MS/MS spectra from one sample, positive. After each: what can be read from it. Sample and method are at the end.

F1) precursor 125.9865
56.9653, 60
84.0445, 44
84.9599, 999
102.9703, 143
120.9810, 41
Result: Likely calcium adduct ion: CaC3H4NO2+. Retention time: 5.6 min.

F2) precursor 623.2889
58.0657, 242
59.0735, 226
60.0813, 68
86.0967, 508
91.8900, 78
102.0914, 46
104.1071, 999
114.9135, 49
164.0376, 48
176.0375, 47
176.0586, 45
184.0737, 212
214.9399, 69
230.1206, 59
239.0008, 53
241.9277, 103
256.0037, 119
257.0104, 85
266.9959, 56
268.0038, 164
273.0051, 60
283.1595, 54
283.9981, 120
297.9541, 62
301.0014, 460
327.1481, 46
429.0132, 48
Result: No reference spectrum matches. No formula scored well. Low-mass fragments fit 104.1071 C5H14NO+, 86.0967 C5H12N+, 58.0657 C3H8N+. Possible markers: 104.1071 (choline). Retention time: 5.6 min.

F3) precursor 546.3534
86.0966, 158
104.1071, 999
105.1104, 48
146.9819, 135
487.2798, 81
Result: Assigned ions: 487.2798 C23H45NaO7P+, 146.9819 C2H5NaO4P+, 104.1071 C5H14NO+, 86.0966 C5H12N+. C26H54NNaO7P+; most likely C26H54NO7P as [M+Na]+. No structure assigned. Retention time: 5.6 min.

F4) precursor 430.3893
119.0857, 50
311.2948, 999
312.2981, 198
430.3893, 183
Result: Assigned ions: 311.2948 C20H39O2+, 119.0857 C9H11+. [M]+ of C25H52NO4; a weak lead is bis(2-hydroxyethyl)-methyl-(2-octadecanoyloxyethyl)azanium, CCCCCCCCCCCCCCCCCC(=O)OCC[N+](C)(CCO)CCO or something close to it. Retention time: 5.6 min.
Candidates, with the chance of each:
bis(2-hydroxyethyl)-methyl-(2-octadecanoyloxyethyl)azanium, CCCCCCCCCCCCCCCCCC(=O)OCC[N+](C)(CCO)CCO as [M]+: 61%
2-(2-prop-2-enoxyethoxy)ethyl octadecanoate, C=CCOCCOCCOC(=O)CCCCCCCCCCCCCCCCC as [M+NH4]+: 4%
2-[2-[2-(methylamino)ethoxy]ethoxy]ethyl octadecanoate, CCCCCCCCCCCCCCCCCC(=O)OCCOCCOCCNC as [M+H]+: 3%
not listed: 32%

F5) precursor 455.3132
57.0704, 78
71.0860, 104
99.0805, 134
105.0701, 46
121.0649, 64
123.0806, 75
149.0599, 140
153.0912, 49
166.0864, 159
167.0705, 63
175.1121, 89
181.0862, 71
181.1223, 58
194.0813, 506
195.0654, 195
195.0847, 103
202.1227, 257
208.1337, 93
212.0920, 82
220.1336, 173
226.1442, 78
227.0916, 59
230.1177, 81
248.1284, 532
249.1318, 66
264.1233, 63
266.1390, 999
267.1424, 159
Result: Composition C27H44NaO4+; not identified further. This ion alone may not settle the call. Much of the strong signal is not assigned to this ion. Retention time: 5.6 min.

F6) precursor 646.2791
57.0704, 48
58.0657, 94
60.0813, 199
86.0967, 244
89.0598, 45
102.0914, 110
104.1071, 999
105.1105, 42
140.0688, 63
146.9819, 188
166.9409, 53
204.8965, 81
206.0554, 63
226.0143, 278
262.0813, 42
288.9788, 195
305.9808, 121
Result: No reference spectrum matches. No formula scored well. Low-mass fragments fit 104.1071 C5H14NO+, 86.0967 C5H12N+, 60.0813 C3H10N+. Possible markers: 104.1071 (choline), 86.0967 (leucine or isoleucine immonium). Retention time: 5.6 min.

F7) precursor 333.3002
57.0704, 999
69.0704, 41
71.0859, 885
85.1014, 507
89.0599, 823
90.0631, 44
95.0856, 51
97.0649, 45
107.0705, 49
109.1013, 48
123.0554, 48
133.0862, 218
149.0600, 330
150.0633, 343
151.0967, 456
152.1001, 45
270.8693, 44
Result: [M+H]+ of C19H40O4; a weak lead is 2-[2-(2-tridecoxyethoxy)ethoxy]ethanol, CCCCCCCCCCCCCOCCOCCOCCO or something close to it. Likely class: Organooxygen compounds. Retention time: 5.6 min.
Candidates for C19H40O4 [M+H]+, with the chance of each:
2-[2-(2-tridecoxyethoxy)ethoxy]ethanol, CCCCCCCCCCCCCOCCOCCOCCO: 63%
2-[2-[2-(11-methyldodecoxy)ethoxy]ethoxy]ethanol, CC(C)CCCCCCCCCCOCCOCCOCCO: 4%
not listed: 33%

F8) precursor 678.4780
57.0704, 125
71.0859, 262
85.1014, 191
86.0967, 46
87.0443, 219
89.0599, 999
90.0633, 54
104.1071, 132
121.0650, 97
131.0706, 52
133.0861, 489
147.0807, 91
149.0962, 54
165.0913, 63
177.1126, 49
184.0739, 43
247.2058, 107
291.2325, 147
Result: Fragment formulas: 133.0861 C6H13O3+, 89.0599 C4H9O2+. [M+NH4]+ of C35H64O11; a weak lead is CC(C)CCCCCCc1ccc(OCCOCCOCCOCCOCCOCCOCCOCCOCCOCCO)cc1 or something close to it. Likely class: Phenol ethers. Retention time: 5.6 min.
Candidates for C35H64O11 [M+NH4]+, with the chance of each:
CCCCCCCCCc1ccc(OCCOCCOCCOCCOCCOCCOCCOCCOCCOCCO)cc1: 29%
CCCCCCC(C)(C)c1ccc(OCCOCCOCCOCCOCCOCCOCCOCCOCCOCCO)cc1: 14%
CC(C)C(C)CC(C)(C)c1ccc(OCCOCCOCCOCCOCCOCCOCCOCCOCCOCCO)cc1: 6%
CC(C)CCCCCCc1ccc(OCCOCCOCCOCCOCCOCCOCCOCCOCCOCCO)cc1: 3%
not listed: 48%

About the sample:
Species: Mus musculus
Instrument: Q Exactive
Method: C18 positive mode DDA Q Exactive
Data set: Maternal Infant Mouse Antibiotics
Tags: antibiotics, milk
